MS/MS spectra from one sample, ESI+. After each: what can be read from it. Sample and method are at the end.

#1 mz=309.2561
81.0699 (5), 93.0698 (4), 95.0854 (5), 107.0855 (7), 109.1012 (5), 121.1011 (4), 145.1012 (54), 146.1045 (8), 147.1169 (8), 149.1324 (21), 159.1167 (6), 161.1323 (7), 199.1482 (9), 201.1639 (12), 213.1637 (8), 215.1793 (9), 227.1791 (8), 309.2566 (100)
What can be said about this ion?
Best ion formula, uncertain: C23H33+. Possibly formed in the source. Confidence 0.88. RT 4.8 min.
Fragment ions: 81.0699: C6H9+ | 93.0698: C7H9+ | 95.0854: C7H11+ | 107.0855: C8H11+ | 109.1012: C8H13+ | 121.1011: C9H13+ | 145.1012: C11H13+ | 147.1169: C11H15+ | 149.1324: C11H17+ | 159.1167: C12H15+ | 161.1323: C12H17+ | 199.1482: C15H19+ | 201.1639: C15H21+ | 213.1637: C16H21+ (loss of C7H12) | 215.1793: C16H23+ (loss of C7H10) | 227.1791: C17H23+ (loss of C6H10) | 309.2566: C23H33+ (precursor)

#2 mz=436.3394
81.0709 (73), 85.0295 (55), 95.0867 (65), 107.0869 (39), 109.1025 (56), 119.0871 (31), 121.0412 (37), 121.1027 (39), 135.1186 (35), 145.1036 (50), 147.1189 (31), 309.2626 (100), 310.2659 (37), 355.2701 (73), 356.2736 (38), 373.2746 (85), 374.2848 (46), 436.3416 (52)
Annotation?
Best ion formula, uncertain: C26H46NO4+. RT 4.8 min.

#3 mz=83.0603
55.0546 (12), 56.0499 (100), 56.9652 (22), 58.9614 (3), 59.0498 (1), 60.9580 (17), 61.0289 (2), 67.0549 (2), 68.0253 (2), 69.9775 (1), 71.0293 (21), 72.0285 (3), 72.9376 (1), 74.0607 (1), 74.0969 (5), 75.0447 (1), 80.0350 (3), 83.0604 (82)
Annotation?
Tentatively Fomepizole, Cc1cn[nH]c1 (C4H6N2, [M+H]+). Class: Azoles. Confidence 0.67. RT 4.9 min.
Chance of each structure for C4H6N2 [M+H]+: Fomepizole, Cc1cn[nH]c1, p=0.67 | 4-methylimidazole, Cc1cnc[nH]1, p=0.07 | something else, p=0.26
Fragment ions: 56.0499: C3H6N+ (loss of HCN) | 83.0604: C4H7N2+ (precursor)

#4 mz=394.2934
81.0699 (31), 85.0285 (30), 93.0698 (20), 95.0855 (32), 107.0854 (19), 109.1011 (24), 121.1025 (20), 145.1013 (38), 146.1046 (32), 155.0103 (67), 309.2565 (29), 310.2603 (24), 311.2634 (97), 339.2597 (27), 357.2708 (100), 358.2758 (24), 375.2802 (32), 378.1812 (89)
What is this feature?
Ion formula C23H40NO4+; adduct and structure open. A better scan would help confirm this. RT 4.9 min.

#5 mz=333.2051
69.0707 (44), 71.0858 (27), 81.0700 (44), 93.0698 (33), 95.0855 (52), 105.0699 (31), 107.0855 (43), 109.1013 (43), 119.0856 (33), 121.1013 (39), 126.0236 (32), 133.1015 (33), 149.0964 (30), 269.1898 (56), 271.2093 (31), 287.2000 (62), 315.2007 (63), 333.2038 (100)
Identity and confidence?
Ion formula C20H29O4+; adduct and structure open. Confidence 1.00. RT 4.9 min.
Fragment ions: 69.0707: C5H9+ | 71.0858: C5H11+ | 81.0700: C6H9+ | 93.0698: C7H9+ | 95.0855: C7H11+ | 105.0699: C8H9+ | 107.0855: C8H11+ | 109.1013: C8H13+ | 119.0856: C9H11+ | 121.1013: C9H13+ | 133.1015: C10H13+ | 149.0964: C10H13O+ | 269.1898: C19H25O+ (loss of CH2O2 + H2O) | 287.2000: C19H27O2+ (loss of CH2O2) | 333.2038: C20H29O4+ (precursor)

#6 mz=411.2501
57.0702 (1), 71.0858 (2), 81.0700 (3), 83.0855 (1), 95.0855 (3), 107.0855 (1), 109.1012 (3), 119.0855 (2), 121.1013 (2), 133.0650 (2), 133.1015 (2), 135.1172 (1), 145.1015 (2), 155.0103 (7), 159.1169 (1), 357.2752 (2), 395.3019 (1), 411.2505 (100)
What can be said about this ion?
Low-mass fragments fit 159.1169 C12H15+, 145.1015 C11H13+, 135.1172 C10H15+, 133.1015 C10H13+, 121.1013 C9H13+, 119.0855 C9H11+, 109.1012 C8H13+, 107.0855 C8H11+, 95.0855 C7H11+, 83.0855 C6H11+, 81.0700 C6H9+, 71.0858 C5H11+, 57.0702 C4H9+. No formula scored well. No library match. RT 4.9 min.

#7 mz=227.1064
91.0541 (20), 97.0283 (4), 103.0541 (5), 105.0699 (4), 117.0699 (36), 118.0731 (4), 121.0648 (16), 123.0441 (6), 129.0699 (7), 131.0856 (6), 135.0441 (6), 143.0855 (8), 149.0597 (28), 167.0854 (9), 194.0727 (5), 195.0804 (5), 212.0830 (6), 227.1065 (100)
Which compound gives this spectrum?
Tentatively Pinosylvin methyl ether, COc1cc(O)cc(C=Cc2ccccc2)c1 (C15H14O2, [M+H]+). Class: Stilbenes. Confidence 0.65. RT 4.9 min.
Chance of each structure for C15H14O2 [M+H]+: Pinosylvin methyl ether, COc1cc(O)cc(C=Cc2ccccc2)c1, p=0.65 | C=C1C(OC)=CC(=O)C1C=Cc1ccccc1, p=0.04 | 5-methoxy-2-[(E)-2-phenylethenyl]phenol, COc1ccc(C=Cc2ccccc2)c(O)c1, p=0.03 | something else, p=0.28
Fragment ions: 91.0541: C7H7+ | 97.0283: C5H5O2+ | 103.0541: C8H7+ | 105.0699: C8H9+ | 117.0699: C9H9+ | 121.0648: C8H9O+ | 123.0441: C7H7O2+ | 129.0699: C10H9+ (loss of C5H6O2) | 131.0856: C10H11+ (loss of C5H4O2) | 135.0441: C8H7O2+ (loss of C7H8) | 143.0855: C11H11+ (loss of C4H4O2) | 149.0597: C9H9O2+ (loss of C6H6) | 167.0854: C13H11+ (loss of C2H4O2) | 194.0727: C14H10O+• | 195.0804: C14H11O+ (loss of CH4O) | 212.0830: C14H12O2+• | 227.1065: C15H15O2+ (precursor)

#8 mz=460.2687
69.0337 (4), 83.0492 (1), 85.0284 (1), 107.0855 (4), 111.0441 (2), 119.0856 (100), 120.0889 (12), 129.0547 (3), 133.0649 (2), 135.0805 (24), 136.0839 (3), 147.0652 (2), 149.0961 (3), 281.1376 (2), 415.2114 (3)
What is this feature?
Low-mass fragments fit 119.0856 C9H11+. No formula scored well. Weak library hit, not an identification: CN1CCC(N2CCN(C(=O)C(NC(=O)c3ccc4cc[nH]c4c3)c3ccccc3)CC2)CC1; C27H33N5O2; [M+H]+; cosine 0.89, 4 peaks. RT 4.9 min.

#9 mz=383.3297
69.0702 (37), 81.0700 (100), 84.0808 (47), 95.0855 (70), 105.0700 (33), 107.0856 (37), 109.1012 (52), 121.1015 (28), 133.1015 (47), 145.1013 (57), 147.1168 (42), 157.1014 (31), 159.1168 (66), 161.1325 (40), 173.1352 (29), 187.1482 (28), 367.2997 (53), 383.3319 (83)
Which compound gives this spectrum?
Low-mass fragments fit 161.1325 C12H17+, 159.1168 C12H15+, 157.1014 C12H13+, 147.1168 C11H15+, 145.1013 C11H13+, 133.1015 C10H13+, 121.1015 C9H13+, 109.1012 C8H13+, 107.0856 C8H11+, 105.0700 C8H9+, 95.0855 C7H11+, 84.0808 C5H10N+, 81.0700 C6H9+, 69.0702 C5H9+. No formula scored well. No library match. RT 4.9 min.

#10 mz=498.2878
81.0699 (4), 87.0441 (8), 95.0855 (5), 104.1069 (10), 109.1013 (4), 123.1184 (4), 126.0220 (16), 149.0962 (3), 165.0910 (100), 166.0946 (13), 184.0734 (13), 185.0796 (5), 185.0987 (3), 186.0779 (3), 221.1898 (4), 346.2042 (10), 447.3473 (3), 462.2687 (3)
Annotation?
C26H44NO6S+; most likely C26H43NO6S as [M+H]+. No structure assigned. Confidence 0.84. RT 4.9 min.
Chance of each structure for C26H43NO6S [M+H]+: Cc1c(C)c2c(c(C)c1O)CCC(C)(CCCC(C)CCCC(C)C(=O)NCCS(=O)(=O)O)O2 (in silico), p=0.15 | something else, p=0.85
Fragment ions: 87.0441: C4H7O2+ | 95.0855: C7H11+ | 104.1069: C5H14NO+ | 126.0220: C2H8NO3S+ | 165.0910: C10H13O2+ | 184.0734: C9H12O4+• | 346.2042: C17H32NO4S+

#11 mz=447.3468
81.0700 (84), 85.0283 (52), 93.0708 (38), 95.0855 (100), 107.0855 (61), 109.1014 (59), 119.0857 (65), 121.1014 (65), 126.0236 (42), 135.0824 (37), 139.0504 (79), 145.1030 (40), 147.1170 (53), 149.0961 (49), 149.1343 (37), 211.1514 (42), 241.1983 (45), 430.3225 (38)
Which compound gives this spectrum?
Precursor loses NH3 to 430.3225. Low-mass fragments fit 147.1170 C11H15+, 121.1014 C9H13+, 119.0857 C9H11+, 109.1014 C8H13+, 107.0855 C8H11+, 95.0855 C7H11+, 93.0708 C7H9+, 85.0283 C4H5O2+, 81.0700 C6H9+. No formula scored well. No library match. RT 5.0 min.

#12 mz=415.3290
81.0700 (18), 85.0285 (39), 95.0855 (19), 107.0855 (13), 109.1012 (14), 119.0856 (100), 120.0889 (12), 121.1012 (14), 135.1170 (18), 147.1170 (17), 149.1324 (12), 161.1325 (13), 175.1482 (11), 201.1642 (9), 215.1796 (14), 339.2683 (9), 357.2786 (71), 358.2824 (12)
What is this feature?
Low-mass fragments fit 161.1325 C12H17+, 149.1324 C11H17+, 147.1170 C11H15+, 135.1170 C10H15+, 121.1012 C9H13+, 119.0856 C9H11+, 109.1012 C8H13+, 107.0855 C8H11+, 95.0855 C7H11+, 85.0285 C4H5O2+, 81.0700 C6H9+. Tentative formulas, best first: C26H43N2O2+ 0.09. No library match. RT 5.0 min.

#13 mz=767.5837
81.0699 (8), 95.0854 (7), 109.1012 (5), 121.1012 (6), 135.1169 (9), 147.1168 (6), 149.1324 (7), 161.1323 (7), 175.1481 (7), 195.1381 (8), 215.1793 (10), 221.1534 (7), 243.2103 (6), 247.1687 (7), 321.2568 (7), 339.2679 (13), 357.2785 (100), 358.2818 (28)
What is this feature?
Tentatively CC(CCC(=O)OC1CCC2(C)C(CCC3C2CC(O)C2(C)C(C(C)CCC(=O)O)CCC32)C1)C1CCC2C3CCC4CC(O)CCC4(C)C3CC(O)C12C or a related isomer (C48H78O7, [M+H]+). Class: Steroids and steroid derivatives. Confidence 0.52. RT 5.0 min.
Chance of each structure for C48H78O7 [M+H]+: CC(CCC(=O)OC1CCC2(C)C(C1)CC(O)C1C2CCC2(C)C(C(C)CCC(=O)O)CCC12)C1CCC2C3C(O)CC4CC(O)CCC4(C)C3CCC12C, p=0.12 | CC(CCC(=O)OC1CCC2(C)C(CCC3C2CC(O)C2(C)C(C(C)CCC(=O)O)CCC32)C1)C1CCC2C3CCC4CC(O)CCC4(C)C3CC(O)C12C, p=0.08 | CC(CCC(=O)O)C1CCC2C3C(O)CC4CC(OC(=O)CCC(C)C5CCC6C7CCC8CC(O)CCC8(C)C7CC(O)C56C)CCC4(C)C3CCC12C, p=0.03 | CC(CCC(=O)OC1CCC2(C)C(C1)CC(O)C1C2CCC2(C)C(C(C)CCC(=O)O)CCC12)C1CCC2C3CC(O)C4CC(O)CCC4(C)C3CCC12C, p=0.03 | CC(CCC(=O)OC1CC2CC(O)CCC2(C)C2CCC3(C)C(C(C)CCC(=O)O)CCC3C12)C1CCC2C3C(O)CC4CC(O)CCC4(C)C3CCC12C, p=0.03 | something else, p=0.71
Fragment ions: 81.0699: C6H9+ | 95.0854: C7H11+ | 109.1012: C8H13+ | 121.1012: C9H13+ | 135.1169: C10H15+ | 147.1168: C11H15+ | 149.1324: C11H17+ | 161.1323: C12H17+ | 175.1481: C13H19+ | 195.1381: C12H19O2+ | 215.1793: C16H23+ | 221.1534: C14H21O2+ | 243.2103: C18H27+ | 247.1687: C16H23O2+ | 321.2568: C24H33+ | 339.2679: C24H35O+ | 357.2785: C24H37O2+

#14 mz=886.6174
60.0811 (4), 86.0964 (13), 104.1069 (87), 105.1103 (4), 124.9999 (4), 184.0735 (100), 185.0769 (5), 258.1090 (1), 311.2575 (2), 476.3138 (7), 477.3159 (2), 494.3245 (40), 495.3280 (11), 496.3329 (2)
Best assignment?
Low-mass fragments fit 104.1069 C5H14NO+, 86.0964 C5H12N+. No formula scored well. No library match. RT 5.0 min.

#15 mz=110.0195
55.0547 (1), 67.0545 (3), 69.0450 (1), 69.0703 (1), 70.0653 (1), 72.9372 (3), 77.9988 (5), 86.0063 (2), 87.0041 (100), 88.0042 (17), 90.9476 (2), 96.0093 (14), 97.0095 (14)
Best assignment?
Probably not a sample metabolite as such: magnesium adduct ion, MgC2H4N3O+. A better scan would help confirm this. Confidence 0.88. RT 5.0 min.

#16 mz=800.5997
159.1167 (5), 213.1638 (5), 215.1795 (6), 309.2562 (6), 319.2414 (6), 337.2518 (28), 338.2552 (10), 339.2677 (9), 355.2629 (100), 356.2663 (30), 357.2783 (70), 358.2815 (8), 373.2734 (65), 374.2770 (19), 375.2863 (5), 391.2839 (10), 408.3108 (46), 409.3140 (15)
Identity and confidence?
Best ion formula, uncertain: C48H82NO8+. Another ion of the same compound would help confirm this. Confidence 0.70. RT 5.1 min.
Fragment ions: 159.1167: C12H15+ | 213.1638: C16H21+ | 215.1795: C16H23+ | 309.2562: C23H33+ | 319.2414: C24H31+ | 337.2518: C24H33O+ | 339.2677: C24H35O+ | 355.2629: C24H35O2+ | 357.2783: C24H37O2+ | 373.2734: C24H37O3+ | 391.2839: C24H39O4+ | 408.3108: C24H42NO4+

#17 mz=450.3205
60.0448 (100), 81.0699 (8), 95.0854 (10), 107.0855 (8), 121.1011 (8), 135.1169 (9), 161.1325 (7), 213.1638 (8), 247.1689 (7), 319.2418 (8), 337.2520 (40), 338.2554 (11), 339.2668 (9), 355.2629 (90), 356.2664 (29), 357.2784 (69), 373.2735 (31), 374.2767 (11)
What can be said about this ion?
Best ion formula, uncertain: C26H44NO5+. Confidence 0.90. RT 5.1 min.
Fragment ions: 81.0699: C6H9+ | 95.0854: C7H11+ | 107.0855: C8H11+ | 121.1011: C9H13+ | 135.1169: C10H15+ | 161.1325: C12H17+ | 213.1638: C16H21+ | 247.1689: C16H23O2+ | 319.2418: C24H31+ | 337.2520: C24H33O+ | 339.2668: C24H35O+ | 355.2629: C24H35O2+ (loss of C2H9NO3) | 357.2784: C24H37O2+ (loss of C2H7NO3) | 373.2735: C24H37O3+ (loss of C2H7NO2)

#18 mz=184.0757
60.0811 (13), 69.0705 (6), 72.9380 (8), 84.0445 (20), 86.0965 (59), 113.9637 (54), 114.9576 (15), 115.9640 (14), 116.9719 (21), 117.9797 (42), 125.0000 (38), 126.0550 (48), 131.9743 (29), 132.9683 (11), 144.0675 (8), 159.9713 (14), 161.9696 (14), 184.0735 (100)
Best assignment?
Ion formula C5H15NO4P+; adduct and structure open. Possibly formed in the source. RT 5.2 min.

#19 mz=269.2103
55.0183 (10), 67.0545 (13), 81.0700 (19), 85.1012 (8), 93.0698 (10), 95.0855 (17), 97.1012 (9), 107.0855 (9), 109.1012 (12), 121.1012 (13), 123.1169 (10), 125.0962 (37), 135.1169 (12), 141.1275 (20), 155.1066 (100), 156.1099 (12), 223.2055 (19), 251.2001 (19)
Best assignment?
Tentatively the lipid FA 16:2;O (C16H28O3, [M+H]+). Confidence 0.55. RT 5.2 min.
Fragment ions: 55.0183: C3H3O+ | 67.0545: C5H7+ | 81.0700: C6H9+ | 85.1012: C6H13+ | 93.0698: C7H9+ | 95.0855: C7H11+ | 97.1012: C7H13+ | 107.0855: C8H11+ | 109.1012: C8H13+ | 121.1012: C9H13+ | 123.1169: C9H15+ | 125.0962: C8H13O+ | 135.1169: C10H15+ | 141.1275: C9H17O+ | 155.1066: C9H15O2+ | 223.2055: C15H27O+ (loss of CH2O2) | 251.2001: C16H27O2+ (loss of H2O)

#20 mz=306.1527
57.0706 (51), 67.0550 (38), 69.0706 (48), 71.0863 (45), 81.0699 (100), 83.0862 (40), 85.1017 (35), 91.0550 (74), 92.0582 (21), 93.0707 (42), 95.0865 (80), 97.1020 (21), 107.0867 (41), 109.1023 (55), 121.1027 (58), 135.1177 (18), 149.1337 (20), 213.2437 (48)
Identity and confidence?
Low-mass fragments fit 135.1177 C10H15+, 109.1023 C8H13+, 107.0867 C8H11+, 97.1020 C7H13+, 95.0865 C7H11+, 93.0707 C7H9+, 91.0550 C7H7+, 85.1017 C6H13+, 83.0862 C6H11+, 81.0699 C6H9+, 71.0863 C5H11+, 69.0706 C5H9+, 67.0550 C5H7+, 57.0706 C4H9+. No formula scored well. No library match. RT 5.2 min.

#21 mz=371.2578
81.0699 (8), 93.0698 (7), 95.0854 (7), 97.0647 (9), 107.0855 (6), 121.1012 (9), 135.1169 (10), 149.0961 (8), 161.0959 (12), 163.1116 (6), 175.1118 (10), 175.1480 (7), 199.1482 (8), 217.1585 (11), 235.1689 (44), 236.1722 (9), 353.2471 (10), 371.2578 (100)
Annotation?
[M+H]+ of C24H34O3, probably 3-oxochola-4,6-dien-24-oate, CC(CCC(=O)O)C1CCC2C3C=CC4=CC(=O)CCC4(C)C3CCC12C. Class: Steroids and steroid derivatives. Confidence 0.86. RT 5.2 min.
Chance of each structure for C24H34O3 [M+H]+: 3-oxochola-4,6-dien-24-oate, CC(CCC(=O)O)C1CCC2C3C=CC4=CC(=O)CCC4(C)C3CCC12C, p=0.86 | C=CCC1CC2=CC(=O)CCC2(C)C2CCC3(C)C(CC(=O)O)CCC3C12, p=0.03 | something else, p=0.11
Fragment ions: 81.0699: C6H9+ | 93.0698: C7H9+ | 95.0854: C7H11+ | 97.0647: C6H9O+ | 107.0855: C8H11+ | 121.1012: C9H13+ | 135.1169: C10H15+ | 149.0961: C10H13O+ | 161.0959: C11H13O+ | 163.1116: C11H15O+ | 175.1118: C12H15O+ | 175.1480: C13H19+ | 199.1482: C15H19+ | 217.1585: C15H21O+ | 235.1689: C15H23O2+ | 353.2471: C24H33O2+ (loss of H2O) | 371.2578: C24H35O3+ (precursor)

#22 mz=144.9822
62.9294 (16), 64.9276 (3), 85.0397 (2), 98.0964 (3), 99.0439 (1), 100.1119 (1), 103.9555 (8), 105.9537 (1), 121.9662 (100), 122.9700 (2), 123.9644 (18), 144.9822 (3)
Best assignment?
Reads as inorganic or metal-containing ion. Confidence 0.80. RT 5.3 min.

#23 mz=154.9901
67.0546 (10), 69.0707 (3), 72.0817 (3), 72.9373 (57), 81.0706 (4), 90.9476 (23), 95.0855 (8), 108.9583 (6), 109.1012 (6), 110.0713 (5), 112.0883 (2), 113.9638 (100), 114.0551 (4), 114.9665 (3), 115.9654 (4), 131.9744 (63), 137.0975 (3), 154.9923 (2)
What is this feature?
Reads as inorganic or metal-containing ion. Confidence 0.80. RT 5.3 min.

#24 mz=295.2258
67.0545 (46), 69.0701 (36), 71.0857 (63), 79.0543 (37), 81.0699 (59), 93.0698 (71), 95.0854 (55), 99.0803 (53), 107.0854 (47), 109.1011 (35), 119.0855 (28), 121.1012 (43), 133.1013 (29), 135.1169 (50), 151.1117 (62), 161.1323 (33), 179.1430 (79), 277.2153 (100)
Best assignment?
C18H31O3+; most likely C18H30O3 as [M+H]+. No structure assigned. Confidence 0.97. RT 5.3 min.
Fragment ions: 67.0545: C5H7+ | 69.0701: C5H9+ | 71.0857: C5H11+ | 79.0543: C6H7+ | 81.0699: C6H9+ | 93.0698: C7H9+ | 95.0854: C7H11+ | 99.0803: C6H11O+ | 107.0854: C8H11+ | 109.1011: C8H13+ | 119.0855: C9H11+ | 121.1012: C9H13+ | 133.1013: C10H13+ | 135.1169: C10H15+ | 151.1117: C10H15O+ | 161.1323: C12H17+ | 179.1430: C12H19O+ | 277.2153: C18H29O2+ (loss of H2O)

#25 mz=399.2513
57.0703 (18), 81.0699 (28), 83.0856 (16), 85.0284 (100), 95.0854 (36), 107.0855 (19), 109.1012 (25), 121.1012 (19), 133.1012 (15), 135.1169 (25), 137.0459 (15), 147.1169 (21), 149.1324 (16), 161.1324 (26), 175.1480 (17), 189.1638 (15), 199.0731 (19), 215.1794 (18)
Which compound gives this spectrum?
Best ion formula, uncertain: C25H35O4+. A better scan would help confirm this. Confidence 0.74. RT 5.4 min.
Chance of each structure: manoalide, CC(=CCCC1=CCC(C2=CC(=O)OC2O)OC1O)CCC1=C(C)CCCC1(C)C as [M+H-H2O]+, p=0.17 | variabilin 50eV CID, CC(=CCCc1ccoc1)CCC=C(C)CCCC(C)C=C1OC(=O)C(C)=C1O as [M+H]+, p=0.05 | CC(=CC=CC(C)CCCc1ccoc1)CCCC(C)C=C1OC(=O)C(C)=C1O as [M+H]+, p=0.03 | CC(=CCCC(C)C=C1OC(=O)C(C)=C1O)CCCC=C(C)CCc1ccoc1 as [M+H]+, p=0.03 | something else, p=0.72
Fragment ions: 57.0703: C4H9+ | 81.0699: C6H9+ | 83.0856: C6H11+ | 85.0284: C4H5O2+ | 95.0854: C7H11+ | 107.0855: C8H11+ | 109.1012: C8H13+ | 121.1012: C9H13+ | 133.1012: C10H13+ | 135.1169: C10H15+ | 147.1169: C11H15+ | 149.1324: C11H17+ | 161.1324: C12H17+ | 175.1480: C13H19+ | 189.1638: C14H21+ | 215.1794: C16H23+

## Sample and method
Organism or sample type: Mus musculus
Instrument: Q-Exactive
Preparation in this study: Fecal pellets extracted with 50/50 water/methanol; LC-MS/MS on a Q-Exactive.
Sample metadata: setting: In chamber; material: feces; extract: 50/50 water/methanol; latitude and longitude as deposited: 32.84 N, 117.26 W; dose: 8 weeks; time: collection 13; genotype: LDLR knockout; medium: high-fat diet; treatment: intermittent hypoxia (IHH); cage: 1
Study: Mouse Fecal Metabolites
